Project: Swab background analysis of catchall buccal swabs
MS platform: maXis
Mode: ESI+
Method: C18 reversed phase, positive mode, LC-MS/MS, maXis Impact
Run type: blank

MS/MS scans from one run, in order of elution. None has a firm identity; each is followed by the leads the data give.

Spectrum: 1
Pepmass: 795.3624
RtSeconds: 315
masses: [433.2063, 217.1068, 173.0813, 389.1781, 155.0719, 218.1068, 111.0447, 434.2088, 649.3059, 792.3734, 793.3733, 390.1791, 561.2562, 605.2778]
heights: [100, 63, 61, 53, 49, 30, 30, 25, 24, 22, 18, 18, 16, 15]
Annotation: Losses from the precursor: C6H10O4 to 649.3059. No formula scored well. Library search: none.

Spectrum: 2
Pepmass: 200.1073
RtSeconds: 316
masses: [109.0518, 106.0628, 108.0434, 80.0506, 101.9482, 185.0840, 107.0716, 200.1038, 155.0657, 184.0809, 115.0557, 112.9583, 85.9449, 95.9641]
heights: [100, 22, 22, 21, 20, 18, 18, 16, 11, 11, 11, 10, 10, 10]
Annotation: C13H14NO+; most likely C13H13NO as [M+H]+. No structure assigned. Confidence 0.89.
Possible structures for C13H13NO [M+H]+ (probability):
- p-(p-Toluidino)phenol, Cc1ccc(Nc2ccc(O)cc2)cc1: 0.31
- not listed: 0.69
Peak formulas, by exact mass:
- 80.0506: C5H6N+
- 108.0434: C6H6NO+
- 115.0557: C9H7+

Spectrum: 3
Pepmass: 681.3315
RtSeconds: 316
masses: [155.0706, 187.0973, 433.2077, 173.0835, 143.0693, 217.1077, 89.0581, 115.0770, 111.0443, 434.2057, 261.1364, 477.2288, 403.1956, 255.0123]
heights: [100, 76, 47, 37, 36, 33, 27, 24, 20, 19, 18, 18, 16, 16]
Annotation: C31H53O16+; most likely C31H52O16 as [M+H]+. No structure assigned. A better scan would help confirm this. Confidence 0.84.
Peak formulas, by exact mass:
- 89.0581: C4H9O2+
- 111.0443: C6H7O2+
- 115.0770: C6H11O2+
- 143.0693: C7H11O3+
- 155.0706: C8H11O3+
- 187.0973: C9H15O4+
- 217.1077: C10H17O5+
- 255.0123: C10H7O8+
- 261.1364: C12H21O6+
- 403.1956: C19H31O9+
- 433.2077: C20H33O10+
- 477.2288: C22H37O11+

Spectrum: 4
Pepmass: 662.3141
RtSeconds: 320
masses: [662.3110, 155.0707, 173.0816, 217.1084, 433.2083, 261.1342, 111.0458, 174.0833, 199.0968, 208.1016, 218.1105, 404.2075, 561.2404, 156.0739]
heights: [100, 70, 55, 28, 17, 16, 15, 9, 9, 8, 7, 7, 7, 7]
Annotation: Low-mass fragments fit 111.0458 C6H7O2+. No formula scored well. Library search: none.

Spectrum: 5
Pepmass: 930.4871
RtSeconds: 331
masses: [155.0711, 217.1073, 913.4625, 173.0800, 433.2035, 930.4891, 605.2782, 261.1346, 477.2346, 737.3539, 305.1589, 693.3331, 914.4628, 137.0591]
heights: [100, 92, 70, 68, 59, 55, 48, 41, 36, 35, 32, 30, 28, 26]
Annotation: Tentative composition C42H76NO21+. Confidence 0.58.
Peak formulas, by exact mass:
- 137.0591: C8H9O2+
- 155.0711: C8H11O3+
- 173.0800: C8H13O4+
- 217.1073: C10H17O5+
- 261.1346: C12H21O6+
- 305.1589: C14H25O7+
- 477.2346: C22H37O11+
- 605.2782: C28H45O14+
- 693.3331: C32H53O16+
- 737.3539: C34H57O17+
- 913.4625: C42H73O21+
- 914.4628: C41H72NO21+
- 930.4891: precursor

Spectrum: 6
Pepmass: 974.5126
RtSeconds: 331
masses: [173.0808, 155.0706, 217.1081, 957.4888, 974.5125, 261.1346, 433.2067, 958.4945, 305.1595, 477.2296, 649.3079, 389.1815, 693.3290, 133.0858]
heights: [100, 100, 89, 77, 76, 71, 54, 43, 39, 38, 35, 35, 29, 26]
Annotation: Losses from the precursor: NH3 to 957.4888. No formula scored well. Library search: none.

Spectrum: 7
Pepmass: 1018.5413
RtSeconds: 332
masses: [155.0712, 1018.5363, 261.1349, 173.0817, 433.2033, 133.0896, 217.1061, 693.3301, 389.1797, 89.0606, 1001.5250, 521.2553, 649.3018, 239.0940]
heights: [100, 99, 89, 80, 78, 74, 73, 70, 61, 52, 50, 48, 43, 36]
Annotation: Losses from the precursor: NH3 to 1001.5250. Low-mass fragments fit 89.0606 C4H9O2+. No formula scored well. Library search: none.

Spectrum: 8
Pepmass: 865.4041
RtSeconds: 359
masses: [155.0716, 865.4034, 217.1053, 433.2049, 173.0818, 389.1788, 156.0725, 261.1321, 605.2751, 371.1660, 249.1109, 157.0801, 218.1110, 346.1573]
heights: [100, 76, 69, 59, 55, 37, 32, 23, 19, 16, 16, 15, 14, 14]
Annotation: Tentative composition C40H65O20+. A better scan would help confirm this. Confidence 0.79.
Peak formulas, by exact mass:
- 155.0716: C8H11O3+
- 173.0818: C8H13O4+
- 217.1053: C10H17O5+
- 249.1109: C14H17O4+
- 261.1321: C12H21O6+
- 371.1660: C25H23O3+
- 605.2751: C28H45O14+
- 865.4034: precursor

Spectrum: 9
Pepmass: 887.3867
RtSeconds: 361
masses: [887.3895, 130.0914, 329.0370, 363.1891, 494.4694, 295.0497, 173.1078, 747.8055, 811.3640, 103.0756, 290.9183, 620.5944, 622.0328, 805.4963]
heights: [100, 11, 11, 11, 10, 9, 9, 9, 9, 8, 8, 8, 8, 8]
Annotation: Tentative composition C40H64NaO20+. This ion alone may not settle the call.

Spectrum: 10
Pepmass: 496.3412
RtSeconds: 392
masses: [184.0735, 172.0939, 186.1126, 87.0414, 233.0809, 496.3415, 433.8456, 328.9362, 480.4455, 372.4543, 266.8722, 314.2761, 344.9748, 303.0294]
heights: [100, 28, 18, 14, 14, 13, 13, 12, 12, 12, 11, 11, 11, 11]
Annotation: Tentative composition C24H51NO7P+.

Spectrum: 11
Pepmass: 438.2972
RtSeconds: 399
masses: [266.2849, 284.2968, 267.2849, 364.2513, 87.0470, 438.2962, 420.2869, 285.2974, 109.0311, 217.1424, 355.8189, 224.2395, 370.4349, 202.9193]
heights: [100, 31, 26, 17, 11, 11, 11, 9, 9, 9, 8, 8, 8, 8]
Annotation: Tentatively the lipid LPE O-16:1 (C21H44NO6P, [M+H]+). Confidence 0.57.
Peak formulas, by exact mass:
- 224.2395: C15H30N+
- 266.2849: C18H36N+
- 284.2968: C18H38NO+
- 420.2869: C21H43NO5P+
- 438.2962: precursor

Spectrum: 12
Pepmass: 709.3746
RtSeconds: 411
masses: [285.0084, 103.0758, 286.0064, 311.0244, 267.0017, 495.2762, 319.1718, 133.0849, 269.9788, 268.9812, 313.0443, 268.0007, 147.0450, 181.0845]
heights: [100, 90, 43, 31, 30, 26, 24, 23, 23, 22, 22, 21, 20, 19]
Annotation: Tentative formulas, best first: C35H58NaO13+ 0.12. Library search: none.

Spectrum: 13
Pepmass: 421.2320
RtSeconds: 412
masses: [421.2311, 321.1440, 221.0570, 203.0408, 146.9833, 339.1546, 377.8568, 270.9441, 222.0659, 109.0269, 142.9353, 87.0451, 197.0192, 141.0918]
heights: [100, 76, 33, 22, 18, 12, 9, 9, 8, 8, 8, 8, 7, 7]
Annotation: [M+Na]+ of C18H39O7P; best candidate, uncertain: Tri(butoxyethyl)phosphate, CCCCOCCOP(=O)(OCCOCCCC)OCCOCCCC. Confidence 0.62.
Possible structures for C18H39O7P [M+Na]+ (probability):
- Tri(butoxyethyl)phosphate, CCCCOCCOP(=O)(OCCOCCCC)OCCOCCCC: 0.70
- not listed: 0.30
Peak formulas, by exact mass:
- 87.0451: C4H7O2+
- 141.0918: C8H13O2+
- 321.1440: C12H27NaO6P+
- 421.2311: precursor

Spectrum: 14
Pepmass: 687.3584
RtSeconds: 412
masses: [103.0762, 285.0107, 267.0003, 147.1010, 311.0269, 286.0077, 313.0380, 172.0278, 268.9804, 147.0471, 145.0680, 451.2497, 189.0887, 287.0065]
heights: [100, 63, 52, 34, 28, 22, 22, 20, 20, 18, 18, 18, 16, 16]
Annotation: Tentative composition C34H55O14+. Confidence 0.54.
Peak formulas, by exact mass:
- 103.0762: C5H11O2+
- 147.1010: C7H15O3+
- 267.0003: C7H7O11+
- 268.9804: C6H5O12+
- 285.0107: C7H9O12+
- 287.0065: C10H7O10+
- 311.0269: C9H11O12+
- 451.2497: C21H39O10+

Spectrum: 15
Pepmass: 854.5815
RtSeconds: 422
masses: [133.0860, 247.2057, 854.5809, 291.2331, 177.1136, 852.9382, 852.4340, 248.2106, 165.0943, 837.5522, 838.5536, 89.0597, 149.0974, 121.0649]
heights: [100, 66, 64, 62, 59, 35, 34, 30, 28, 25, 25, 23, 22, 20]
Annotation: Tentative composition C43H84NO15+. Confidence 0.79.
Peak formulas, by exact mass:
- 89.0597: C4H9O2+
- 121.0649: C8H9O+
- 133.0860: C6H13O3+
- 149.0974: C10H13O+
- 177.1136: C8H17O4+
- 247.2057: C17H27O+
- 291.2331: C19H31O2+
- 837.5522: C43H81O15+
- 838.5536: C42H80NO15+
- 854.5809: precursor

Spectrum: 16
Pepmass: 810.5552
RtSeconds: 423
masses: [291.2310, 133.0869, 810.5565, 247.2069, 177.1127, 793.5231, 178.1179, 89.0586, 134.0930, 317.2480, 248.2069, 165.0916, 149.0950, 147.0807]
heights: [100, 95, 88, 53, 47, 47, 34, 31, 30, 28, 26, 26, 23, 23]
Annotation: [M+NH4]+ of C41H76O14; best candidate, uncertain: CCCCCCCCCc1ccc(OCCOCCOCCOCCOCCOCCOCCOCCOCCOCCOCCOCCOCCO)cc1. Confidence 0.69.
Possible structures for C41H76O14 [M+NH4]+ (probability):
- CCCCCCCCCc1ccc(OCCOCCOCCOCCOCCOCCOCCOCCOCCOCCOCCOCCOCCO)cc1: 0.69
- not listed: 0.31
Peak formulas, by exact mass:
- 89.0586: C4H9O2+
- 133.0869: C6H13O3+
- 147.0807: C10H11O+
- 149.0950: C10H13O+
- 165.0916: C10H13O2+
- 177.1127: C8H17O4+
- 247.2069: C17H27O+
- 291.2310: C19H31O2+
- 317.2480: C21H33O2+
- 810.5565: precursor

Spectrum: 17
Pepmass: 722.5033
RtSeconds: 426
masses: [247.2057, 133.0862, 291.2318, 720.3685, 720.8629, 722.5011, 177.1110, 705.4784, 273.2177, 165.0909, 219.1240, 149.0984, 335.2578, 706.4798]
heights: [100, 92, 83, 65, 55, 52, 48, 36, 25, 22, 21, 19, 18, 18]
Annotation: [M+NH4]+ of C37H68O12; a weak lead is CCCCCCCCCc1ccc(OCCOCCOCCOCCOCCOCCOCCOCCOCCOCCOCCO)cc1 or something close to it. Confidence 0.51.
Possible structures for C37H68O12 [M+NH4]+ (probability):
- CCCCCCCCCc1ccc(OCCOCCOCCOCCOCCOCCOCCOCCOCCOCCOCCO)cc1: 0.26
- CCCCCCC(C)(C)c1ccc(OCCOCCOCCOCCOCCOCCOCCOCCOCCOCCOCCO)cc1: 0.14
- CCC(C)CCC(CC)c1ccc(OCCOCCOCCOCCOCCOCCOCCOCCOCCOCCOCCO)cc1: 0.03
- not listed: 0.57
Peak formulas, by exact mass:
- 133.0862: C6H13O3+
- 165.0909: C10H13O2+
- 177.1110: C8H17O4+
- 219.1240: C10H19O5+
- 247.2057: C17H27O+
- 291.2318: C19H31O2+
- 335.2578: C21H35O3+
- 705.4784: C37H69O12+
- 722.5011: precursor

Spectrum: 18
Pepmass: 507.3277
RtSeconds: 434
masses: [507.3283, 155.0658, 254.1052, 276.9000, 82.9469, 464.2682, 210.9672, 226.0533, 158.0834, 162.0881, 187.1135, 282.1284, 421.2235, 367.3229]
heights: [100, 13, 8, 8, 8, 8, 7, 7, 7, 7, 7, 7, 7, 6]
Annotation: Tentative composition C27H48NaO7+. This ion alone may not settle the call.

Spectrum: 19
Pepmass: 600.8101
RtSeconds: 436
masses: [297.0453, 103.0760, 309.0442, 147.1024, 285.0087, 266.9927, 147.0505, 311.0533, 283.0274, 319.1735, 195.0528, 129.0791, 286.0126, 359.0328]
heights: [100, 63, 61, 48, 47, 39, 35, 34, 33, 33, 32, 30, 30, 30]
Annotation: No formula scored well. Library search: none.

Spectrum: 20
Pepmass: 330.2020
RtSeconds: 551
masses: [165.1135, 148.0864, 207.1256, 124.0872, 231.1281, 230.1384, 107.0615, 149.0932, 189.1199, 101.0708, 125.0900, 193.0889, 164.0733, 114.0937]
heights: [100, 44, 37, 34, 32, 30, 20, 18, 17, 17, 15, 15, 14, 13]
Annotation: Low-mass fragments fit 101.0708 C4H9N2O+. Tentative formulas, best first: C15H28N3O5+ 0.12. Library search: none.

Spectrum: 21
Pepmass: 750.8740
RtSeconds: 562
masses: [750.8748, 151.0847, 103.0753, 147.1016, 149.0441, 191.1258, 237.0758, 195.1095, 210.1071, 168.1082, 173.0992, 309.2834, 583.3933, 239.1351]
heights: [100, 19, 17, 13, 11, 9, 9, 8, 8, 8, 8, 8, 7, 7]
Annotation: No formula scored well. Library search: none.

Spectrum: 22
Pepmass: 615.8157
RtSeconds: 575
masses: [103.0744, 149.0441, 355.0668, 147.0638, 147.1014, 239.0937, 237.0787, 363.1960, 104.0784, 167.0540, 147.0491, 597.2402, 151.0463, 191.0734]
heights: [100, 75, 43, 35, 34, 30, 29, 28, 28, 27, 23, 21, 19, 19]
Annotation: Likely siloxane background ion. A better scan would help confirm this. Confidence 0.93.

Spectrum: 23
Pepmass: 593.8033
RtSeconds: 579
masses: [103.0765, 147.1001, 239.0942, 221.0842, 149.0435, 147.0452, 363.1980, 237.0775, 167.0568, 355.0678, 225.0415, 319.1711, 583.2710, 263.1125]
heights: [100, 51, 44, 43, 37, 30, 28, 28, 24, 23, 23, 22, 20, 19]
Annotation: Likely siloxane background ion. A better scan would help confirm this. Confidence 0.93.

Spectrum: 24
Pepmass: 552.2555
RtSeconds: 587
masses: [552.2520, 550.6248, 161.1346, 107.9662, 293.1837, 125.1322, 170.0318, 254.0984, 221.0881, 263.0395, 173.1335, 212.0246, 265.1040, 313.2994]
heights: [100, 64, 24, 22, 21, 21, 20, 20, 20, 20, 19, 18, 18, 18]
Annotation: Low-mass fragments fit 125.1322 C9H17+. No formula scored well. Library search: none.

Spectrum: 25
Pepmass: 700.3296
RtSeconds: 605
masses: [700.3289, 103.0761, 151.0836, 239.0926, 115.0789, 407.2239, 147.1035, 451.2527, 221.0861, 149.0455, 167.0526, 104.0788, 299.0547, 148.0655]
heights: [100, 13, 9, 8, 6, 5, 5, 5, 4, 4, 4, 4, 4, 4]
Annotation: No formula scored well. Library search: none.

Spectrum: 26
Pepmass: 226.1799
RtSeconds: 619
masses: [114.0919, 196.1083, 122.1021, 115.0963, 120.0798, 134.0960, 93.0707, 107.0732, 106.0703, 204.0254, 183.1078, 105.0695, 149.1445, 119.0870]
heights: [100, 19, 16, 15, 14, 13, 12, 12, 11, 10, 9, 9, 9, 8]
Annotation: Tentative composition C13H24NO2+. Confidence 0.59.
Peak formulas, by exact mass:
- 93.0707: C7H9+
- 105.0695: C8H9+
- 114.0919: C6H12NO+
- 119.0870: C9H11+
- 120.0798: C8H10N+

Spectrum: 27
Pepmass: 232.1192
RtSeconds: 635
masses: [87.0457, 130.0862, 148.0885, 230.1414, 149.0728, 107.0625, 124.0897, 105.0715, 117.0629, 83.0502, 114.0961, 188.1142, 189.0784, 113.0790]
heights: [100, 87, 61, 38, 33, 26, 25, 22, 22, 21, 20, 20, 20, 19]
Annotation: Low-mass fragments fit 87.0457 C4H7O2+. No formula scored well. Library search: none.

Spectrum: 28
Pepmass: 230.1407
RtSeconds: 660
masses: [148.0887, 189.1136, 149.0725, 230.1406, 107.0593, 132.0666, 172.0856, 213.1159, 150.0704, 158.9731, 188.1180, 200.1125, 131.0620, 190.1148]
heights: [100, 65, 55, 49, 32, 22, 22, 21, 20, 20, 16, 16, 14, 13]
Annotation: Tentative composition C12H16N5+. This ion alone may not settle the call. Confidence 0.56.
Peak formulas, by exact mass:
- 107.0593: C6H7N2+
- 131.0620: C8H7N2+
- 148.0887: C8H10N3+
- 172.0856: C10H10N3+
- 188.1180: C11H14N3+
- 189.1136: C10H13N4+
- 213.1159: C12H13N4+
- 230.1406: precursor
